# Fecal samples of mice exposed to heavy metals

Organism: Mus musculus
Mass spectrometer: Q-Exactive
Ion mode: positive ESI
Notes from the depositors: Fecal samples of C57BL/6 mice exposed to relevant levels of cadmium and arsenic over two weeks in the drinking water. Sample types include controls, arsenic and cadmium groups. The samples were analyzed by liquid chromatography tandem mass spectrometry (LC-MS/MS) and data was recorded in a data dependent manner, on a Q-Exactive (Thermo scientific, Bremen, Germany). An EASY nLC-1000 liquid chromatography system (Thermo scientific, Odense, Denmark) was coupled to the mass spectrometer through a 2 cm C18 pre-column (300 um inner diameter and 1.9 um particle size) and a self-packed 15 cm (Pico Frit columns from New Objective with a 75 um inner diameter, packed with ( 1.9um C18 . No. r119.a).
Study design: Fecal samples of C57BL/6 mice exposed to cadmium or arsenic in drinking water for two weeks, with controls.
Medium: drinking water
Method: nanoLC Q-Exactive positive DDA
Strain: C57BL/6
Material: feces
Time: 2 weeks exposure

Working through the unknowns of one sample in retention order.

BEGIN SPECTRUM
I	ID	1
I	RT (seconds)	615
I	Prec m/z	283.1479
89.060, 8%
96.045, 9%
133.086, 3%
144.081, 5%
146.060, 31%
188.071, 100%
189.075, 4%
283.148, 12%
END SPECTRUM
Low-mass fragments fit 96.045 C5H6NO+, 89.060 C4H9O2+. Ranked ion formulas (unconfirmed): C14H23N2O2S+ (score 0.23, explains 60%).

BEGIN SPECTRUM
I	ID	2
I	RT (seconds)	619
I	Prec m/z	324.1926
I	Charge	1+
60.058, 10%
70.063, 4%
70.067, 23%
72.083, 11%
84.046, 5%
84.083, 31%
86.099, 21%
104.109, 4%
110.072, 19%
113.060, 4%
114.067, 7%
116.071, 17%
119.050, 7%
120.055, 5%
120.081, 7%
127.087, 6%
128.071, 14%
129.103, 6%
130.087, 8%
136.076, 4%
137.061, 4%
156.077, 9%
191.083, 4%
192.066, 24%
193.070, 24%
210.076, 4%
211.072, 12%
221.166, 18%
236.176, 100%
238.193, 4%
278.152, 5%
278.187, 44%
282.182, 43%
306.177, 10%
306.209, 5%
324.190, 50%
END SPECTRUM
Mass differences fit C2H2O to 282.182, CH2O2 to 278.187. Ranked ion formulas (unconfirmed): C16H26N3O4+ (score 0.72, explains 70%). Top candidate: [M+H]+ of C16H25N3O4. Assuming C16H26N3O4+: peaks explained: 282.182 C14H24N3O3+, 278.187 C15H24N3O2+, 278.152 C14H20N3O3+, 236.176 C13H22N3O+, 221.166 C13H21N2O+, 211.072 C9H11N2O4+, 192.066 C10H10NO3+, 156.077 C6H10N3O2+, 130.087 C6H12NO2+, 129.103 C6H13N2O+, 128.071 C6H10NO2+, 127.087 C6H11N2O+, 120.081 C8H10N+, 119.050 C8H7O+, 116.071 C5H10NO2+, 114.067 C4H8N3O+, 113.060 C6H9O2+, 110.072 C5H8N3+.

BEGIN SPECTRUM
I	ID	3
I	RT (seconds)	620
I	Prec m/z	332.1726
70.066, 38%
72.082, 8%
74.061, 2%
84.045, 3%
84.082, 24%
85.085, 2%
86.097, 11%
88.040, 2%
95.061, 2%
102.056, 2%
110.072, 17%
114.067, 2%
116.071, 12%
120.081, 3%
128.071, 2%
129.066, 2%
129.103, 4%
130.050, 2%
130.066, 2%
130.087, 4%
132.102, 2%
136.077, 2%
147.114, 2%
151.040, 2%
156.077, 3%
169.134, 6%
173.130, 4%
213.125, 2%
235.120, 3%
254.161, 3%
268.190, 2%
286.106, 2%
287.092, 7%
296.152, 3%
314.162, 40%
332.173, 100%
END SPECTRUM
Mass differences fit H2O to 314.162. Ranked ion formulas (unconfirmed): C16H22N5O3+ (score 0.65, explains 89%); C15H26NO7+ (score 0.35, explains 70%). Top candidate: [M+H]+ of C16H21N5O3. Assuming C16H22N5O3+: peaks explained: 314.162 C16H20N5O2+, 296.152 C16H18N5O+, 235.120 C11H15N4O2+, 213.125 C10H17N2O3+, 173.130 C8H17N2O2+, 169.134 C9H17N2O+, 156.077 C6H10N3O2+, 151.040 C8H7O3+, 147.114 C6H15N2O2+, 136.077 C8H10NO+, 132.102 C6H14NO2+, 130.087 C6H12NO2+, 130.066 C9H8N+, 130.050 C5H8NO3+, 129.103 C6H13N2O+, 129.066 C5H9N2O2+, 128.071 C6H10NO2+, 120.081 C8H10N+, 116.071 C5H10NO2+, 114.067 C4H8N3O+, 110.072 C5H8N3+, 102.056 C4H8NO2+, 95.061 C5H7N2+, 88.040 C3H6NO2+, 86.097 C5H12N+, 84.082 C5H10N+, 84.045 C4H6NO+, 74.061 C3H8NO+, 72.082 C4H10N+, 70.066 C4H8N+.

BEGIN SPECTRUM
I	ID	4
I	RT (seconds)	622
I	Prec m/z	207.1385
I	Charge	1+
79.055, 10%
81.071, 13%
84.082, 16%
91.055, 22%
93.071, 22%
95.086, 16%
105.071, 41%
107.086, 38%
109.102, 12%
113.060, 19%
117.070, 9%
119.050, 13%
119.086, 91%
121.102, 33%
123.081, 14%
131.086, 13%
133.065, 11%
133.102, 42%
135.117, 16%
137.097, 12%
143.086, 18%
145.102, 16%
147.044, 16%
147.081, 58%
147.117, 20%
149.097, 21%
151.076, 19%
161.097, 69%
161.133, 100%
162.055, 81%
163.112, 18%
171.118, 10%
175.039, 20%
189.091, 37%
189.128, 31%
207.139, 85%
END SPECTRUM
Mass differences fit H2O to 189.128, CH2O2 to 161.133, C2H6O to 161.097, C2H4O2 to 147.117. Low-mass fragments fit 161.133 C12H17+, 149.097 C10H13O+, 147.117 C11H15+, 145.102 C11H13+, 135.117 C10H15+, 133.102 C10H13+, 131.086 C10H11+, 123.081 C8H11O+, 121.102 C9H13+, 119.086 C9H11+, 117.070 C9H9+, 113.060 C6H9O2+, 109.102 C8H13+, 107.086 C8H11+, 105.071 C8H9+, 95.086 C7H11+, 93.071 C7H9+, 91.055 C7H7+, 84.082 C5H10N+, 81.071 C6H9+, 79.055 C6H7+.

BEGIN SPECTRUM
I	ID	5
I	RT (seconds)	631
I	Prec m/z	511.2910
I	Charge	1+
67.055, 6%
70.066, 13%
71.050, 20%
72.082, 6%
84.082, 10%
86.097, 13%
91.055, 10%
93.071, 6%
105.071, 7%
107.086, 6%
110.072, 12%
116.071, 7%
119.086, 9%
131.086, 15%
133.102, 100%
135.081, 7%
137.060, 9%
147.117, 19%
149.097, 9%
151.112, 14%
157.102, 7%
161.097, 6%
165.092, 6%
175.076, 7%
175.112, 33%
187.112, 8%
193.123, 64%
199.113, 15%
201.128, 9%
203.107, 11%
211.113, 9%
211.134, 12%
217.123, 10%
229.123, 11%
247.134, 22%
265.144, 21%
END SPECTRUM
Low-mass fragments fit 157.102 C12H13+, 147.117 C11H15+, 133.102 C10H13+, 131.086 C10H11+, 119.086 C9H11+, 116.071 C5H10NO2+, 110.072 C5H8N3+, 107.086 C8H11+, 105.071 C8H9+, 93.071 C7H9+, 91.055 C7H7+, 86.097 C5H12N+, 84.082 C5H10N+, 72.082 C4H10N+, 71.050 C4H7O+, 70.066 C4H8N+, 67.055 C5H7+.

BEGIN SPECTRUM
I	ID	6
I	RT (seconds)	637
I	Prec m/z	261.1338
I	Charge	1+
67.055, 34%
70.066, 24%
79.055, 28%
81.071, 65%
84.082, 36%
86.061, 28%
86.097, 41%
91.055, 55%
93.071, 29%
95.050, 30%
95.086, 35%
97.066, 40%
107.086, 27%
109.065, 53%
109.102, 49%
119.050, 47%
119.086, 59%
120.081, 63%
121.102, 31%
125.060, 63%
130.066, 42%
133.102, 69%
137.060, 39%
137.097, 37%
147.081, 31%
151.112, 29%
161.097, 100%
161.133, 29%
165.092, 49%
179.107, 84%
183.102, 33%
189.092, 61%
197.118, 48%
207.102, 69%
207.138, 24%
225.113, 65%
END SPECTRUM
Mass differences fit 2 H2O to 225.113, 3 H2O to 207.102, CH2O2 + H2O to 197.118, C6H12O6 to 81.071. Low-mass fragments fit 130.066 C9H8N+, 125.060 C7H9O2+, 121.102 C9H13+, 120.081 C8H10N+, 109.102 C8H13+, 109.065 C7H9O+, 107.086 C8H11+, 97.066 C6H9O+, 95.086 C7H11+, 95.050 C6H7O+, 93.071 C7H9+, 86.097 C5H12N+, 86.061 C4H8NO+, 84.082 C5H10N+, 81.071 C6H9+, 79.055 C6H7+, 70.066 C4H8N+, 67.055 C5H7+.

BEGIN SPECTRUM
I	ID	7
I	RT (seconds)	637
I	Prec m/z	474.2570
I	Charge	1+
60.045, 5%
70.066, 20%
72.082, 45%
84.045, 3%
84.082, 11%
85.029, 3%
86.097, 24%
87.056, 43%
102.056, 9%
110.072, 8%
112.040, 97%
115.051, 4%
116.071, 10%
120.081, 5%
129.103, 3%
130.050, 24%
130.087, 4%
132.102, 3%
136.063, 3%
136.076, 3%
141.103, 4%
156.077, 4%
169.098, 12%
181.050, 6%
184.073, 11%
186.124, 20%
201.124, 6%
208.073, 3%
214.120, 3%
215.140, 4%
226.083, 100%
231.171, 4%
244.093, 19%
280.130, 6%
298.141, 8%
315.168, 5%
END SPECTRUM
Tentative composition C20H36N5O8+.
Peaks:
  315.168 = C13H23N4O5+ (C7H13NO3 lost)
  298.141 = C13H20N3O5+ (C7H16N2O3 lost)
  280.130 = C13H18N3O4+ (C7H18N2O4 lost)
  244.093 = C9H14N3O5+
  226.083 = C9H12N3O4+
  215.140 = C10H19N2O3+
  201.124 = C9H17N2O3+
  186.124 = C8H16N3O2+
  184.073 = C7H10N3O3+
  181.050 = C9H9O4+
  169.098 = C8H13N2O2+
  141.103 = C7H13N2O+
  130.050 = C5H8NO3+
  120.081 = C8H10N+
  116.071 = C5H10NO2+
  115.051 = C4H7N2O2+
  112.040 = C5H6NO2+
  110.072 = C5H8N3+
  102.056 = C4H8NO2+
  87.056 = C3H7N2O+
  86.097 = C5H12N+
  84.082 = C5H10N+
  72.082 = C4H10N+
  70.066 = C4H8N+
  60.045 = C2H6NO+
Candidates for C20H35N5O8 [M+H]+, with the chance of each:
  Gln-Asp-Val-Leu, CC(C)CC(NC(=O)C(NC(=O)C(CC(=O)O)NC(=O)C(N)CCC(N)=O)C(C)C)C(=O)O, p=0.21
  CCC(C)C(N)C(=O)NC(C(=O)NCC(=O)NCC(=O)NC(CCC(=O)O)C(=O)O)C(C)C, p=0.04
  something else, p=0.75

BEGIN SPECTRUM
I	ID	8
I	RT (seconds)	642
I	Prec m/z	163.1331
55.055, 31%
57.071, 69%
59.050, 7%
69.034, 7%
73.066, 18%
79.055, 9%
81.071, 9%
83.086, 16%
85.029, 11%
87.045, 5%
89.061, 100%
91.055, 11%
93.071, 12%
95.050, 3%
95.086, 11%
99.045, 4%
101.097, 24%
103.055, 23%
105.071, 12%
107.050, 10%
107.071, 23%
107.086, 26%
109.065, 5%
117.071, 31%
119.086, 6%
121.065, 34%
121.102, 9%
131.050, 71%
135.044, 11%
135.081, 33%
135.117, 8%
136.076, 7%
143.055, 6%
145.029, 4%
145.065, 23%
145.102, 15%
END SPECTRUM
C8H19O3+; most likely C8H18O3 as [M+H]+. No structure assigned.
Peaks:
  107.071 = C4H11O3+ (C4H8 lost)
  101.097 = C6H13O+ (C2H6O2 lost)
  95.086 = C7H11+ (CH8O3 lost)
  93.071 = C7H9+ (CH10O3 lost)
  89.061 = C4H9O2+ (C4H10O lost)
  87.045 = C4H7O2+ (C4H12O lost)
  83.086 = C6H11+ (C2H8O3 lost)
  81.071 = C6H9+ (C2H10O3 lost)
  79.055 = C6H7+ (C2H12O3 lost)
  73.066 = C4H9O+ (C4H10O2 lost)
  69.034 = C4H5O+ (C4H14O2 lost)
  59.050 = C3H7O+ (C5H12O2 lost)
  57.071 = C4H9+ (C4H10O3 lost)
  55.055 = C4H7+ (C4H12O3 lost)
Candidates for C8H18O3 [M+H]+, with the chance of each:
  CC(O)CCOCCC(C)O, p=0.13
  CCOC(OCCO)C(C)C (in silico), p=0.03
  something else, p=0.84

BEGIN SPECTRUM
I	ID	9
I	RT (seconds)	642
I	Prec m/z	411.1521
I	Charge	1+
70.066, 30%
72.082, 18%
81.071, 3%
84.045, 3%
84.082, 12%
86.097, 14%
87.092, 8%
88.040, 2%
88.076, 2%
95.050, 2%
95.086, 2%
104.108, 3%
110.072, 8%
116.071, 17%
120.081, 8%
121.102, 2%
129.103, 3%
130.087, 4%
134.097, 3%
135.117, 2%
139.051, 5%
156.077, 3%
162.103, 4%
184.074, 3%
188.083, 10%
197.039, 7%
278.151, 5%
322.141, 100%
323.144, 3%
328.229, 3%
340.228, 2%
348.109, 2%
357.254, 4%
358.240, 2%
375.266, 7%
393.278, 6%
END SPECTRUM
Tentative composition C17H23N4O8+. This ion alone may not settle the call.
Peaks:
  322.141 = C15H20N3O5+ (C2H3NO3 lost)
  278.151 = C14H20N3O3+ (C3H3NO5 lost)
  188.083 = C10H10N3O+
  139.051 = C6H7N2O2+
  120.081 = C8H10N+
  116.071 = C5H10NO2+
  110.072 = C5H8N3+
  87.092 = C4H11N2+
  86.097 = C5H12N+
  84.082 = C5H10N+
  72.082 = C4H10N+
  70.066 = C4H8N+

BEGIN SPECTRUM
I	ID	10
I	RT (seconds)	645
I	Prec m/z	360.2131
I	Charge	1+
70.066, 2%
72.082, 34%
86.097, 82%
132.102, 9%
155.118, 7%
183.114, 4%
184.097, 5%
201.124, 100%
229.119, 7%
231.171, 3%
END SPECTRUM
Tentatively Asp-Ile-Ile, CCC(C)C(NC(=O)C(NC(=O)C(N)CC(=O)O)C(C)CC)C(=O)O or a related isomer (C16H29N3O6, [M+H]+).
Peaks:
  229.119 = C10H17N2O4+ (C6H13NO2 lost)
  201.124 = C9H17N2O3+ (C7H13NO3 lost)
  184.097 = C9H14NO3+ (C7H16N2O3 lost)
  183.114 = C9H15N2O2+ (C7H15NO4 lost)
  155.118 = C8H15N2O+
  132.102 = C6H14NO2+
  86.097 = C5H12N+
  72.082 = C4H10N+

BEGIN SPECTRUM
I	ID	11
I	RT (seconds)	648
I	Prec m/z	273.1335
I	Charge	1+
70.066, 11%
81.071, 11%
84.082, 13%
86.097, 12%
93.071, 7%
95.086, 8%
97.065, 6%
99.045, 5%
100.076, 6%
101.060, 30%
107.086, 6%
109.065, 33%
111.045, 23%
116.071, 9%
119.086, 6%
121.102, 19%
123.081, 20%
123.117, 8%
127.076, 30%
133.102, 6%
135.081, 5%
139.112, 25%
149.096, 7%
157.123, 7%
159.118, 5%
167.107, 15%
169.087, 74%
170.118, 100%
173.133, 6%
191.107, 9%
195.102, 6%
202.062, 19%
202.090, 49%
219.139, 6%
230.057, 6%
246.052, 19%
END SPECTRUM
Mass differences fit C6H10O4 to 127.076. Low-mass fragments fit 159.118 C12H15+, 133.102 C10H13+, 127.076 C7H11O2+, 123.117 C9H15+, 123.081 C8H11O+, 121.102 C9H13+, 119.086 C9H11+, 116.071 C5H10NO2+, 111.045 C6H7O2+, 109.065 C7H9O+, 107.086 C8H11+, 101.060 C5H9O2+, 100.076 C5H10NO+, 97.065 C6H9O+, 95.086 C7H11+, 93.071 C7H9+, 86.097 C5H12N+, 84.082 C5H10N+, 81.071 C6H9+, 70.066 C4H8N+.

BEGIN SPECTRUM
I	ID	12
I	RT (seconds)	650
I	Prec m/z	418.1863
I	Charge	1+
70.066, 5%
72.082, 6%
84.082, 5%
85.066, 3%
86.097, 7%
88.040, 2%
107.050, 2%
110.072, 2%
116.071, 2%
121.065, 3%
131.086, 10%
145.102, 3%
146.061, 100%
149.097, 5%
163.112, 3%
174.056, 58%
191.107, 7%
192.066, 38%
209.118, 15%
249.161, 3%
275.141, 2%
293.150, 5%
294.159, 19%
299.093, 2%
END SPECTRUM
Low-mass fragments fit 131.086 C10H11+, 86.097 C5H12N+, 72.082 C4H10N+, 70.066 C4H8N+.

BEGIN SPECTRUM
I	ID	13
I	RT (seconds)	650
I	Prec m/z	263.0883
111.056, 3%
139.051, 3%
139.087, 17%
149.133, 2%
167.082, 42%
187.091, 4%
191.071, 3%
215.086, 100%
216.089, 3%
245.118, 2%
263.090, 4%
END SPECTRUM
Tentatively 3,6-bis(2-methylsulfanylethyl)piperazine-2,5-dione, CSCCC1NC(=O)C(CCSC)NC1=O or a related isomer (C10H18N2O2S2, [M+H]+).
Peaks:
  263.090 = C10H19N2O2S2+ (precursor)
  215.086 = C9H15N2O2S+ (CH4S lost)
  187.091 = C8H15N2OS+ (C2H4OS lost)
  167.082 = C8H11N2O2+ (C2H8S2 lost)
  139.087 = C7H11N2O+ (C3H8OS2 lost)
Candidates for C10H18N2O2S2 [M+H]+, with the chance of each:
  3,6-bis(2-methylsulfanylethyl)piperazine-2,5-dione, CSCCC1NC(=O)C(CCSC)NC1=O, p=0.44
  something else, p=0.56

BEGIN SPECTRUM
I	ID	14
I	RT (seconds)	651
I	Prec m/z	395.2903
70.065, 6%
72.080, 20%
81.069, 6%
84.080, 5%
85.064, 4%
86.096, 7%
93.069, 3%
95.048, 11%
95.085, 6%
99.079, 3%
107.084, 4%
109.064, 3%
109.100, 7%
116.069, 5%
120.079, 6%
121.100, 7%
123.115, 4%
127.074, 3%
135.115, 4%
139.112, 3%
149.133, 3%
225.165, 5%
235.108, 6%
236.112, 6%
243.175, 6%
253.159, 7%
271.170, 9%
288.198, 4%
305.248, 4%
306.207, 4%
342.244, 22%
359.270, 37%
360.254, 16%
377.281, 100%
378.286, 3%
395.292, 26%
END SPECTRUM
Mass differences fit H2O to 377.281, H2O + NH3 to 360.254, 2 H2O to 359.270. Ranked ion formulas (unconfirmed): C22H39N2O4+ (score 0.87, explains 40%). Top candidate: [M+H]+ of C22H38N2O4. Assuming C22H39N2O4+: peaks explained: 377.281 C22H37N2O3+, 360.254 C22H34NO3+, 359.270 C22H35N2O2+, 342.244 C22H32NO2+, 72.080 C4H10N+, 70.065 C4H8N+.

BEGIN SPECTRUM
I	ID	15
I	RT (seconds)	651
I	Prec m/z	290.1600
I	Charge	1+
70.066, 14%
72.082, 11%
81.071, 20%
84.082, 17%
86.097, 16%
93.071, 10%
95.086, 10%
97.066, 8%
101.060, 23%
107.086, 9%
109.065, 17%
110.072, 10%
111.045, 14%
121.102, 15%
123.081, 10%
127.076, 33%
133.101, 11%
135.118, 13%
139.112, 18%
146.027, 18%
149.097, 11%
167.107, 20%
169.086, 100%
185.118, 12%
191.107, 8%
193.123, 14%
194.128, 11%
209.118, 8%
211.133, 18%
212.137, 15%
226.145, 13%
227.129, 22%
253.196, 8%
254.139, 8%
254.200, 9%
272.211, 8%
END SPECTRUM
Tentative composition C13H24NO6+.
Peaks:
  254.139 = C13H20NO4+ (2 H2O lost)
  227.129 = C12H19O4+ (CH5NO2 lost)
  226.145 = C12H20NO3+ (CH2O2 + H2O lost)
  211.133 = C12H19O3+ (CH5NO3 lost)
  209.118 = C12H17O3+ (CH7NO3 lost)
  193.123 = C12H17O2+ (CH7NO4 lost)
  191.107 = C12H15O2+ (CH9NO4 lost)
  185.118 = C10H17O3+ (C3H7NO3 lost)
  169.086 = C9H13O3+ (C4H11NO3 lost)
  167.107 = C10H15O2+ (C3H9NO4 lost)
  149.097 = C10H13O+ (C3H11NO5 lost)
  139.112 = C9H15O+ (C4H9NO5 lost)
  135.118 = C10H15+ (C3H9NO6 lost)
  133.101 = C10H13+ (C3H11NO6 lost)
  127.076 = C7H11O2+ (C6H13NO4 lost)
  123.081 = C8H11O+ (C5H13NO5 lost)
  121.102 = C9H13+ (C4H11NO6 lost)
  111.045 = C6H7O2+ (C7H17NO4 lost)
  109.065 = C7H9O+ (C6H15NO5 lost)
  107.086 = C8H11+ (C5H13NO6 lost)
  101.060 = C5H9O2+ (C8H15NO4 lost)
  97.066 = C6H9O+ (C7H15NO5 lost)
  95.086 = C7H11+ (C6H13NO6 lost)
  93.071 = C7H9+ (C6H15NO6 lost)
  86.097 = C5H12N+
  84.082 = C5H10N+
  81.071 = C6H9+
  72.082 = C4H10N+
  70.066 = C4H8N+

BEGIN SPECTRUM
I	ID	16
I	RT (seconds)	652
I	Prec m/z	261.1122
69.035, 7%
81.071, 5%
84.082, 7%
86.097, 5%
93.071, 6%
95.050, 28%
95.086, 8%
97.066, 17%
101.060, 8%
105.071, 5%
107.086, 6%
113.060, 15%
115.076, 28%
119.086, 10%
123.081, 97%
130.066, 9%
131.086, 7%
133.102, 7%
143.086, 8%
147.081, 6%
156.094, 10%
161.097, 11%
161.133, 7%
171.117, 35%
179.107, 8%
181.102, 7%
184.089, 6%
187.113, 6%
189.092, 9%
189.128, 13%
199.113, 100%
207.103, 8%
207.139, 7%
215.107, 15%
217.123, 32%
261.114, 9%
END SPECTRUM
Tentative composition C15H17O4+. A better scan would help confirm this.
Peaks:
  261.114 = C15H17O4+ (precursor)
  217.123 = C14H17O2+ (CO2 lost)
  215.107 = C14H15O2+ (CH2O2 lost)
  207.103 = C12H15O3+ (C3H2O lost)
  199.113 = C14H15O+ (CH2O3 lost)
  189.128 = C13H17O+ (C2O3 lost)
  189.092 = C12H13O2+ (C3H4O2 lost)
  187.113 = C13H15O+ (C2H2O3 lost)
  181.102 = C14H13+ (CH4O4 lost)
  179.107 = C11H15O2+ (C4H2O2 lost)
  171.117 = C13H15+ (C2H2O4 lost)
  161.133 = C12H17+ (C3O4 lost)
  161.097 = C11H13O+ (C4H4O3 lost)
  156.094 = C12H12+•
  147.081 = C10H11O+ (C5H6O3 lost)
  143.086 = C11H11+ (C4H6O4 lost)
  133.102 = C10H13+ (C5H4O4 lost)
  131.086 = C10H11+ (C5H6O4 lost)
  123.081 = C8H11O+ (C7H6O3 lost)
  119.086 = C9H11+ (C6H6O4 lost)
  115.076 = C6H11O2+ (C9H6O2 lost)
  113.060 = C6H9O2+ (C9H8O2 lost)
  107.086 = C8H11+ (C7H6O4 lost)
  105.071 = C8H9+ (C7H8O4 lost)
  101.060 = C5H9O2+ (C10H8O2 lost)
  97.066 = C6H9O+ (C9H8O3 lost)
  95.086 = C7H11+ (C8H6O4 lost)
  95.050 = C6H7O+ (C9H10O3 lost)
  93.071 = C7H9+ (C8H8O4 lost)
  81.071 = C6H9+ (C9H8O4 lost)
  69.035 = C4H5O+ (C11H12O3 lost)
